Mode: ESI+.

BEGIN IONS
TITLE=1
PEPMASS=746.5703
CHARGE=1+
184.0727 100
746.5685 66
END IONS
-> C41H81NO8P+; most likely C41H80NO8P as [M+H]+. No structure assigned. Likely class: Glycerophospholipids.
Assigned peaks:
- 184.0727 C5H15NO4P+
- 746.5685 precursor

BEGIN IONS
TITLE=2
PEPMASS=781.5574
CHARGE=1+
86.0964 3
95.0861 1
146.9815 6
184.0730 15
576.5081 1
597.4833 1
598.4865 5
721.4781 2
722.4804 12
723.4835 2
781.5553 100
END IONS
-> Mass differences fit C3H9N to 722.4804. Fragments with one fitting formula: 86.0964 C5H12N+. Formula: undetermined. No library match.

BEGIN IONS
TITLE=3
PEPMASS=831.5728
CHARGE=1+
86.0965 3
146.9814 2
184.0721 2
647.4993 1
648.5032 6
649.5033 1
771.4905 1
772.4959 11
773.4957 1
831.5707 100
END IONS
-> Mass differences fit C3H9N to 772.4959. Fragments with one fitting formula: 86.0965 C5H12N+. Formula: undetermined. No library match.

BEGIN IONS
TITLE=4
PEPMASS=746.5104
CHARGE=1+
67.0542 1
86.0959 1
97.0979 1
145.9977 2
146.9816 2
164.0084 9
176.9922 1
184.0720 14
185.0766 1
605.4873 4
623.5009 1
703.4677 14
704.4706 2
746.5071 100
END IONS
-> Mass differences fit C2H8NO4P to 605.4873. Fragments with one fitting formula: 86.0959 C5H12N+, 67.0542 C5H7+. Formula: undetermined. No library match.

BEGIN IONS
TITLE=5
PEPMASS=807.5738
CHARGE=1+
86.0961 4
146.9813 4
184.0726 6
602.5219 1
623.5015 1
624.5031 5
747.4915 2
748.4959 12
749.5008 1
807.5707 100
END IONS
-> Mass differences fit C3H9N to 748.4959. Fragments with one fitting formula: 86.0961 C5H12N+. Formula: undetermined. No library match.

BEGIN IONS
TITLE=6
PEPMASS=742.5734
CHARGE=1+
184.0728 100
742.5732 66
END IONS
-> C42H81NO7P+; most likely C42H80NO7P as [M+H]+. No structure assigned. Likely class: Glycerophospholipids.
Assigned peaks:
- 184.0728 C5H15NO4P+
- 742.5732 precursor

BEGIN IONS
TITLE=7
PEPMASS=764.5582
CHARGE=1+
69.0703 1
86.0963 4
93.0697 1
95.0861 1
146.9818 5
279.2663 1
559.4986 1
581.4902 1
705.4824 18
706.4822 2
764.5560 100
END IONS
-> Tentative composition C42H80NNaO7P+. Likely class: Glycerophospholipids.
Assigned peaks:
- 86.0963 C5H12N+
- 146.9818 C2H5NaO4P+
- 705.4824 C39H71NaO7P+
- 764.5560 precursor

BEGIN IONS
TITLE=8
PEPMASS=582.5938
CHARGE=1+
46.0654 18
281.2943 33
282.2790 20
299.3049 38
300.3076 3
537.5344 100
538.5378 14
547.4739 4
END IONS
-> [M+NH4]+ of C36H72N2O2; probably N-[2-(hexadecanoylamino)ethyl]octadecanamide, CCCCCCCCCCCCCCCCCC(=O)NCCNC(=O)CCCCCCCCCCCCCCC or a near isomer.
Structure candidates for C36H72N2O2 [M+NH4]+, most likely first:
- N-[2-(hexadecanoylamino)ethyl]octadecanamide, CCCCCCCCCCCCCCCCCC(=O)NCCNC(=O)CCCCCCCCCCCCCCC 0.72
- other 0.28
Assigned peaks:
- 46.0654 C2H8N+
- 281.2943 C18H37N2+
- 282.2790 C18H36NO+
- 299.3049 C18H39N2O+
- 537.5344 C34H69N2O2+

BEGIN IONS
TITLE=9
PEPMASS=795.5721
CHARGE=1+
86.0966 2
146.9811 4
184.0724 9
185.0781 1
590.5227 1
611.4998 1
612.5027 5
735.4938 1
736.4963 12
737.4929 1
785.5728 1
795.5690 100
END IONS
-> Mass differences fit C3H9N to 736.4963. Fragments with one fitting formula: 86.0966 C5H12N+. Formula: undetermined. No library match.

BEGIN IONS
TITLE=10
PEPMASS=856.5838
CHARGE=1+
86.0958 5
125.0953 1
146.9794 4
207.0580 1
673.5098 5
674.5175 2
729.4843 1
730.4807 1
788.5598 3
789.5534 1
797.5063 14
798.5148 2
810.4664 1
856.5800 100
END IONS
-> Mass differences fit C3H9N to 797.5063. Fragments with one fitting formula: 86.0958 C5H12N+. Possible markers: 86.0958 (leucine or isoleucine immonium). Formula: undetermined. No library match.

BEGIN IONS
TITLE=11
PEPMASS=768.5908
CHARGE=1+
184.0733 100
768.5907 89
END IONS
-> C44H83NO7P+; most likely C44H82NO7P as [M+H]+. No structure assigned. Likely class: Glycerophospholipids.
Assigned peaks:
- 184.0733 C5H15NO4P+
- 768.5907 precursor

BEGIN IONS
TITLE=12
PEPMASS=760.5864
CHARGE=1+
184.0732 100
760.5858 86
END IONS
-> C42H83NO8P+; most likely C42H82NO8P as [M+H]+. No structure assigned. Likely class: Glycerophospholipids.
Assigned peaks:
- 184.0732 C5H15NO4P+
- 760.5858 precursor

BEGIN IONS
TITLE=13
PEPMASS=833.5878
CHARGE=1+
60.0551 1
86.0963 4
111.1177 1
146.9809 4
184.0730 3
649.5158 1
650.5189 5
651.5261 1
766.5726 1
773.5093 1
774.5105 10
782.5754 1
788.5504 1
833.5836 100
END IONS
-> Mass differences fit C3H9N to 774.5105. Fragments with one fitting formula: 86.0963 C5H12N+. Formula: undetermined. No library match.

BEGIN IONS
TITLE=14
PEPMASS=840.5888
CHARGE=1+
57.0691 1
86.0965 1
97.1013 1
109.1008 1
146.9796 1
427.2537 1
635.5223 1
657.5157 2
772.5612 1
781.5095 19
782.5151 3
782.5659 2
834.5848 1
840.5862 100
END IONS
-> Fragments with one fitting formula: 86.0965 C5H12N+, 57.0691 C4H9+. Formula: undetermined. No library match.

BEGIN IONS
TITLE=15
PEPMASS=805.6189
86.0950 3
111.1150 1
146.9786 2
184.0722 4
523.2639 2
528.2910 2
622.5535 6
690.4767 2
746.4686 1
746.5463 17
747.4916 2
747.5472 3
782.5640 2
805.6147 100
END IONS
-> Probably SM 40:3;O2, C45H87N2O6P, as [M+Na]+.
Assigned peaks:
- 746.5463 C42H78NNaO6P+
- 805.6147 precursor

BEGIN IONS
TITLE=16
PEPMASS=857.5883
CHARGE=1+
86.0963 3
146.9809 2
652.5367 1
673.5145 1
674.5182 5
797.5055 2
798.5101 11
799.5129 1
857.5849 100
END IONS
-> Mass differences fit C3H9N to 798.5101. Fragments with one fitting formula: 86.0963 C5H12N+. Possible markers: 86.0963 (leucine or isoleucine immonium). Formula: undetermined. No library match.

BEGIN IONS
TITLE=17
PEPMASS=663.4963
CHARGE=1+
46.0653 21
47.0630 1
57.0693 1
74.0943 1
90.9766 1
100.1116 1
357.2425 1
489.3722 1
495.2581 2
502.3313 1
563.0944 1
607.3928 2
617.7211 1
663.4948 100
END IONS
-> Fragments with one fitting formula: 57.0693 C4H9+, 46.0653 C2H8N+. Formula: undetermined. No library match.

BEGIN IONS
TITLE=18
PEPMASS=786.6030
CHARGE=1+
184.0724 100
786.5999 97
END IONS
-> Tentative composition C44H85NO8P+. Likely class: Glycerophospholipids.
Assigned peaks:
- 184.0724 C5H15NO4P+
- 786.5999 precursor

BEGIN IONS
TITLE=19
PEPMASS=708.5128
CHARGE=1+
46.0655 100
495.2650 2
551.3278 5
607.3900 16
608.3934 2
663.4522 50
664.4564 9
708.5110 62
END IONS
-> Mass differences fit C2H7N to 663.4522. Fragments with one fitting formula: 46.0655 C2H8N+. Formula: undetermined. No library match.

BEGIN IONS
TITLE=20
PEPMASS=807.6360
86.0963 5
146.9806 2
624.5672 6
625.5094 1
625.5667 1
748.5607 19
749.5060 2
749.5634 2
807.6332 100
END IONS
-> Tentatively the lipid SM 40:2;O2 (C45H89N2O6P, [M+Na]+).
Assigned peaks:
- 86.0963 C5H12N+
- 748.5607 C42H80NNaO6P+
- 807.6332 precursor

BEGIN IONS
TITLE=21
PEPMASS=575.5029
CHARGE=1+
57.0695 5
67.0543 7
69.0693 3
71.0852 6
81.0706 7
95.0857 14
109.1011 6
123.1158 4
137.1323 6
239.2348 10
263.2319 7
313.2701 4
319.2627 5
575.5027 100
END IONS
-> Tentative composition C37H67O4+.
Assigned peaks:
- 57.0695 C4H9+
- 67.0543 C5H7+
- 69.0693 C5H9+
- 71.0852 C5H11+
- 81.0706 C6H9+
- 95.0857 C7H11+
- 109.1011 C8H13+
- 123.1158 C9H15+
- 137.1323 C10H17+
- 319.2627 C21H35O2+
- 575.5027 precursor

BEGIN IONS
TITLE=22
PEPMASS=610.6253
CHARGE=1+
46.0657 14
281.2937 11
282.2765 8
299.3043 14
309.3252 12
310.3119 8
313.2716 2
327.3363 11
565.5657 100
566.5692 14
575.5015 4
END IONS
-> Mass differences fit C2H7N to 565.5657. Fragments with one fitting formula: 46.0657 C2H8N+. Formula candidates: C38H80N3O2+ (66% of fragment height). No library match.

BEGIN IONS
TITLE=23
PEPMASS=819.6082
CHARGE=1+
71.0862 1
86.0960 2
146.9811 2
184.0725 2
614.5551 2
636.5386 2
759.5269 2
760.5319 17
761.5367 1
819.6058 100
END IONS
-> Mass differences fit C3H9N to 760.5319. Fragments with one fitting formula: 86.0960 C5H12N+, 71.0862 C5H11+. Formula: undetermined. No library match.

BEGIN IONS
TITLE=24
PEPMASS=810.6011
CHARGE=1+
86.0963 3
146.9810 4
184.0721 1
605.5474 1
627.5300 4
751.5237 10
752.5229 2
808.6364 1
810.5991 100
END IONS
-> Tentative composition C46H85NO8P+. This spectrum alone may not be enough to confirm it.
Assigned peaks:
- 86.0963 C5H12N+
- 184.0721 C5H15NO4P+
- 605.5474 C39H73O4+
- 627.5300 C41H71O4+
- 751.5237 C43H76O8P+
- 752.5229 C42H75NO8P+
- 810.5991 precursor

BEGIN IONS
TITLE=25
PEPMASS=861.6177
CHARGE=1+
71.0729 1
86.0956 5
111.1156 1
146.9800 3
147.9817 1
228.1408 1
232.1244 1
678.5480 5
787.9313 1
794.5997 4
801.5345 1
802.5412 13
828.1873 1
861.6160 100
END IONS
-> Mass differences fit C3H9N to 802.5412. Fragments with one fitting formula: 111.1156 C8H15+, 86.0956 C5H12N+. Possible markers: 86.0956 (leucine or isoleucine immonium). Formula: undetermined. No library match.

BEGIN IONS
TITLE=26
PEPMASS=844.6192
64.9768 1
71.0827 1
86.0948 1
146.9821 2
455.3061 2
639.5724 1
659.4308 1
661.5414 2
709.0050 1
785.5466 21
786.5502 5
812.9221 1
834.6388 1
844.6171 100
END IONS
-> Probably PC O-40:5, C48H88NO7P, as [M+Na]+.
Assigned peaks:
- 146.9821 C2H5NaO4P+
- 785.5466 C45H79NaO7P+
- 844.6171 precursor

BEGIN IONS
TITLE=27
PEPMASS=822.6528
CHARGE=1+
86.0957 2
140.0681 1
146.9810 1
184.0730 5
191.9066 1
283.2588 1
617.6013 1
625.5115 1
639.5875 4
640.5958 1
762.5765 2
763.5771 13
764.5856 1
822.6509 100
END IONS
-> Mass differences fit C3H9N to 763.5771. Fragments with one fitting formula: 86.0957 C5H12N+. Formula: undetermined. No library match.

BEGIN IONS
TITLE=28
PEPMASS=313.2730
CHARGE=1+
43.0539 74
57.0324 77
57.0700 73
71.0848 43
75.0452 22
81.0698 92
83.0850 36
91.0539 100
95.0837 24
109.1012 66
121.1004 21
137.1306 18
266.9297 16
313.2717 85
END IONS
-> Probably MG 16:0, C19H38O4, as [M+H-H2O]+.
Assigned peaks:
- 43.0539 C3H7+
- 57.0324 C3H5O+
- 57.0700 C4H9+
- 71.0848 C5H11+
- 81.0698 C6H9+
- 83.0850 C6H11+
- 91.0539 C7H7+
- 109.1012 C8H13+
- 121.1004 C9H13+
- 313.2717 precursor

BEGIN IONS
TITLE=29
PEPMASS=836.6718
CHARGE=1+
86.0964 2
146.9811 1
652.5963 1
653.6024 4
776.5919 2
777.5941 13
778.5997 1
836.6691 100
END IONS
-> Mass differences fit C3H9N to 777.5941. Fragments with one fitting formula: 86.0964 C5H12N+. Possible markers: 86.0964 (leucine or isoleucine immonium). Formula: undetermined. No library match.

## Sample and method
Species: Homo sapiens
Mass spectrometer: 6545 Q-TOF LC/MS
Study: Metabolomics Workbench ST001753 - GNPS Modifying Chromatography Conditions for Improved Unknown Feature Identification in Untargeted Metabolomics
